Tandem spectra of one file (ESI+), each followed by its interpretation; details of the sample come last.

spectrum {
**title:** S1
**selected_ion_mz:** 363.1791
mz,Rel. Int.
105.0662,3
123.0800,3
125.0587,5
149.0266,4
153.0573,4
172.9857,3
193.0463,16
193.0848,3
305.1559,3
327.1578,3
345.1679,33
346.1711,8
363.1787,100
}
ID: Best ion formula, uncertain: C18H28NaO6+. Retention 148 s.

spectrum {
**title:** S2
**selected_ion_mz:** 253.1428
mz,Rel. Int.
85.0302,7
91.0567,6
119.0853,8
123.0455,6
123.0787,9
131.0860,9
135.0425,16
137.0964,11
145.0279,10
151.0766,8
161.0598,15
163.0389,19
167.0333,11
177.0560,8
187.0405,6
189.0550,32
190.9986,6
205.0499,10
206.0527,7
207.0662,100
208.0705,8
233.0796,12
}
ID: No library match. No confident formula. By mass alone: 151.0766 C9H11O2+, 137.0964 C9H13O+, 131.0860 C10H11+. Retention 164 s.

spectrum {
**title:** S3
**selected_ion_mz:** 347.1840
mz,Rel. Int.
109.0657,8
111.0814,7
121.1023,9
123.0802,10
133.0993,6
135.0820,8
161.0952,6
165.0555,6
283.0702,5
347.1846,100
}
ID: Best ion formula, uncertain: C18H28NaO5+. Retention 169 s.

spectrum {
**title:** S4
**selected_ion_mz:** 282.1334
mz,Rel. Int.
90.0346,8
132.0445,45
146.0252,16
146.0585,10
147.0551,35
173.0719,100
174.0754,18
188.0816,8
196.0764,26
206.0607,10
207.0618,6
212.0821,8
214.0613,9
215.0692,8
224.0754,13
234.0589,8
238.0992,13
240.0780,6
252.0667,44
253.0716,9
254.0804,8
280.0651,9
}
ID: Best ion formula, uncertain: C14H20NO5+. This scan alone may not settle the call. Much of the strong signal is not assigned to this ion. Retention 180 s.

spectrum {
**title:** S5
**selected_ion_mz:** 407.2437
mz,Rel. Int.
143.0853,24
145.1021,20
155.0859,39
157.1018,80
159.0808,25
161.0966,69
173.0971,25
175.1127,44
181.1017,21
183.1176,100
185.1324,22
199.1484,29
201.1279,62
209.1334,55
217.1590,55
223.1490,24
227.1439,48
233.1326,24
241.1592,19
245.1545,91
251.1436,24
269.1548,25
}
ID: Likely formula C23H34O6 ([M+H]+, ion C23H35O6+). Retention 196 s.
Possible structures for C23H34O6 [M+H]+ (probability): CCC(C)C(=O)OC1CCC=C2C=C(O)C(C)C(CCC3CC(O)CC(=O)O3)C21 (in silico) (0.05); pravastatin lactone, CCC(C)C(=O)OC1CC(O)C=C2C=CC(C)C(CCC3CC(O)CC(=O)O3)C21 (0.05); not listed (0.90)

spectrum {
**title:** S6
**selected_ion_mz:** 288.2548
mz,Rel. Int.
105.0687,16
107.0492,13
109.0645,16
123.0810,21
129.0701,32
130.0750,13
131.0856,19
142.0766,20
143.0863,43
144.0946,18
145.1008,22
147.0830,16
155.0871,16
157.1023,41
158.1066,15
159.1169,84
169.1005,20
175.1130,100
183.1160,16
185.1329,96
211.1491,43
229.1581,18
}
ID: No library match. No confident formula. Retention 206 s.

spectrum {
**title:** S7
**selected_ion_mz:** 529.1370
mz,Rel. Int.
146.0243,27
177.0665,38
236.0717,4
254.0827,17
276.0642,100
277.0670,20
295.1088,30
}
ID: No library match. Ranked ion formulas (unconfirmed): C27H21N4O8+ (score 0.11, explains 95%). Retention 209 s.

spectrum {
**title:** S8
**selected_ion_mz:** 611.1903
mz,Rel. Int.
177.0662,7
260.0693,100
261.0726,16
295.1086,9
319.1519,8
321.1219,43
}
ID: Best ion formula, uncertain: C34H28N4NaO6+. Another ion of the same compound would help confirm this. Retention 214 s.

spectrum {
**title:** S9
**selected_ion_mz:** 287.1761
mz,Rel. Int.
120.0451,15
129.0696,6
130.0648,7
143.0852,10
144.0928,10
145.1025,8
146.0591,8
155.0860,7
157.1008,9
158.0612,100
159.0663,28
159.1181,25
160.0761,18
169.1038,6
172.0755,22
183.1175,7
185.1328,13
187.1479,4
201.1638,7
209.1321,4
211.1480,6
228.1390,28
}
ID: Likely formula C17H22N2O2 ([M+H]+, ion C17H23N2O2+). Retention 217 s.
Possible structures for C17H22N2O2 [M+H]+ (probability): Brocaeloid A, C=CC(C)(C)C1Nc2ccccc2C(=O)C1CNC(C)=O (0.22); not listed (0.78)

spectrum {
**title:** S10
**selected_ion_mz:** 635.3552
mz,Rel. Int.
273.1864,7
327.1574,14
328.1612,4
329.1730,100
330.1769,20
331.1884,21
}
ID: Best ion formula, uncertain: C36H52NaO8+. Retention 221 s.

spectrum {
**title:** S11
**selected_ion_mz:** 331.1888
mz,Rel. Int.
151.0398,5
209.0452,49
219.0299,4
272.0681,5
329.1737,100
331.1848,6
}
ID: Best ion formula, uncertain: C18H28NaO4+. Retention 224 s.

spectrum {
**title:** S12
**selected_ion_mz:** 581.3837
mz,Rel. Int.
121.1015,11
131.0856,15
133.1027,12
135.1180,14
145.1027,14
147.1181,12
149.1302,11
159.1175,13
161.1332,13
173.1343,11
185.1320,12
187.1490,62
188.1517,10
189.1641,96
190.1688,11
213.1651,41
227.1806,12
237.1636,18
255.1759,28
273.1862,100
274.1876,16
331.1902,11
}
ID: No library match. No confident formula. By mass alone: 161.1332 C12H17+, 159.1175 C12H15+, 147.1181 C11H15+, 135.1180 C10H15+, 131.0856 C10H11+. Retention 227 s.

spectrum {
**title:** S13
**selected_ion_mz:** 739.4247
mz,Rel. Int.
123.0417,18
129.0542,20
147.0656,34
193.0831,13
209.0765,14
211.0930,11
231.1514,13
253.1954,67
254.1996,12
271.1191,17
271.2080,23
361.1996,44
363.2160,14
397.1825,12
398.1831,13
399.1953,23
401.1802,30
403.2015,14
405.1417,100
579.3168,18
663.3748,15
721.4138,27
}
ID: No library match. No confident formula. Neutral losses: H2O to 721.4138. Retention 229 s.

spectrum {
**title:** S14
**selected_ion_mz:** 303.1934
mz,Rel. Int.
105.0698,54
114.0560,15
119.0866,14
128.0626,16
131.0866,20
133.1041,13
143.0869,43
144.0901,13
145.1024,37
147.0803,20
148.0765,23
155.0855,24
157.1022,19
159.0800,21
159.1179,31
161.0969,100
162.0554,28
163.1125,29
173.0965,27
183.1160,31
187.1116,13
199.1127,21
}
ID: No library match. No confident formula. By mass alone: 163.1125 C11H15O+, 119.0866 C9H11+, 114.0560 C5H8NO2+. Retention 231 s.

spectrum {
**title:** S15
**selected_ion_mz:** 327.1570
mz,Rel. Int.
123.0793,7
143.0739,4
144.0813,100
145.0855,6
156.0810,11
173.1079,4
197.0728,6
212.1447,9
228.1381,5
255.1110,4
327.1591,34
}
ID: Ion formula C18H24NaO4+; adduct and structure open. Another ion of the same compound would help confirm this. Much of the strong signal is not assigned to this ion. Retention 232 s.

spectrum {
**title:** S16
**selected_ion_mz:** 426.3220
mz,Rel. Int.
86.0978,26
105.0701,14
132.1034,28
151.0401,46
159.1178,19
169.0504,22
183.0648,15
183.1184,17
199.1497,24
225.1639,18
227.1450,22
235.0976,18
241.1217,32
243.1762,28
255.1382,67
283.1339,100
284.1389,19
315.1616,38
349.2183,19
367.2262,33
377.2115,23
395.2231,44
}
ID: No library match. No confident formula. By mass alone: 169.0504 C8H9O4+, 159.1178 C12H15+, 105.0701 C8H9+. Retention 242 s.

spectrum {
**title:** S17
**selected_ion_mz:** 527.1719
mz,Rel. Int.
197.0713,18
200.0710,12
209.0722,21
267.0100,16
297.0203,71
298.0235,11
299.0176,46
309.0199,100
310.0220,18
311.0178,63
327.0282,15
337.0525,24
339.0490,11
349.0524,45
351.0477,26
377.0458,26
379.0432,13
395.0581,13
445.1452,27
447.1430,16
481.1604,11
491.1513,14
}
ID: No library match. No confident formula. Neutral losses: 2 H2O to 491.1513. Retention 244 s.

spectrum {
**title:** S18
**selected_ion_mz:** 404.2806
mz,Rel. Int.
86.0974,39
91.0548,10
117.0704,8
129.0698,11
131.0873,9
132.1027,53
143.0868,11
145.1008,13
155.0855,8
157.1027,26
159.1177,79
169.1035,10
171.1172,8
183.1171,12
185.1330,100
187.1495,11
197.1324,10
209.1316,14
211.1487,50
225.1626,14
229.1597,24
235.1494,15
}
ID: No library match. No confident formula. By mass alone: 171.1172 C13H15+, 159.1177 C12H15+, 132.1027 C6H14NO2+, 117.0704 C9H9+, 91.0548 C7H7+. Retention 254 s.

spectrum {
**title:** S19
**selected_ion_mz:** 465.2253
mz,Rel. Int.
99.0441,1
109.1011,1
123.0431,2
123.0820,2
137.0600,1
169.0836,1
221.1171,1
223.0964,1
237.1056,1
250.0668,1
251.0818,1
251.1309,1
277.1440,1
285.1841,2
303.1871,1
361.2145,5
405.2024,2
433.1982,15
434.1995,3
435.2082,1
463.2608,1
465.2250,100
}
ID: Best ion formula, uncertain: C26H34NaO6+. Another ion of the same compound would help confirm this. Retention 260 s.

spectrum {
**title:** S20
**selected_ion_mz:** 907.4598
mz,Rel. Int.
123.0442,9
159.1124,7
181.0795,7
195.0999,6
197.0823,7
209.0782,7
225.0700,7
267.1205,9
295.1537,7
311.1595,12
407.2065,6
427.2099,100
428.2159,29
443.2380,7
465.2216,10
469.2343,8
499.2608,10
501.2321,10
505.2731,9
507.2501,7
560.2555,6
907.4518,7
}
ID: Best ion formula, uncertain: C52H68NaO12+. Another ion of the same compound would help confirm this. Retention 261 s.

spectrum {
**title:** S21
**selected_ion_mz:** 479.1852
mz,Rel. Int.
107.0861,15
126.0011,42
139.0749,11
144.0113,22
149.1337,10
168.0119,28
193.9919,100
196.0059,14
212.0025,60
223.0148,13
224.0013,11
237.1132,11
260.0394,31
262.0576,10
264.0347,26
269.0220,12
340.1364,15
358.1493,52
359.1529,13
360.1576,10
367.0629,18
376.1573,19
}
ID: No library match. No confident formula. By mass alone: 149.1337 C11H17+, 107.0861 C8H11+. Retention 264 s.

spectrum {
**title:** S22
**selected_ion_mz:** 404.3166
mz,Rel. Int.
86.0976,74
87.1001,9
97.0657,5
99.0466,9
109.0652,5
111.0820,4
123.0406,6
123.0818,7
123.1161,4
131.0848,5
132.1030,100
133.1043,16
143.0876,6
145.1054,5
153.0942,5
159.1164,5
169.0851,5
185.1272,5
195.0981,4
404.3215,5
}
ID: Likely formula C25H41NO3 ([M+H]+, ion C25H42NO3+). Retention 270 s.

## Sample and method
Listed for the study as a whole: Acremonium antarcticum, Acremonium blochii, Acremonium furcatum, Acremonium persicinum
Instrument: impact HD
Preparation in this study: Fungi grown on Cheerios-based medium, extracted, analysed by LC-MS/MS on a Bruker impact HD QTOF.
Method: LC-MS/MS, Bruker impact HD
Medium: Cheerios-based medium
Dataset: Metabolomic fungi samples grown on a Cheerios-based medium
Tags: Metabolomic, fungi, Microbes, Cheerios
